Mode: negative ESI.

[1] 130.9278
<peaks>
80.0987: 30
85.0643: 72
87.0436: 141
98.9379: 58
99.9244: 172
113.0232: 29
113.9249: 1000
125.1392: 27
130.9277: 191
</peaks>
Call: Likely inorganic or metal-containing ion. (p = 0.80). Elutes at 171 s. Energy setting: 21.5.

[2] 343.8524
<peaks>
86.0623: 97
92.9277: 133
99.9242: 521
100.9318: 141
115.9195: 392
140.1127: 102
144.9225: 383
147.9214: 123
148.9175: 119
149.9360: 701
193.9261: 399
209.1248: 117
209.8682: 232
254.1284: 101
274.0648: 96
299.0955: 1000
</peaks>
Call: Likely inorganic or metal-containing ion. (p = 0.80) The spectrum may be mixed. Elutes at 172 s. Energy setting: 21.5.

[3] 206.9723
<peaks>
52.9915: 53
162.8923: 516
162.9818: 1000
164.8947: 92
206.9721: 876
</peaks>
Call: Likely inorganic or metal-containing ion. (p = 0.80). Elutes at 172 s. Energy setting: 21.5.

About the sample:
Species: Solanum lycopersicum
Instrument: Thermo Q Exactive Plus Orbitrap
This injection: method: C30 reversed phase, negative mode; extract: isopropanol/chloroform/methanol lipid extraction; treatment: control (no waterlogging); material: roots; strain: Moneymaker; chromatography: Reversed phase; Thermo Accucore C30 (150 x 2.1mm,2.6um)
Project: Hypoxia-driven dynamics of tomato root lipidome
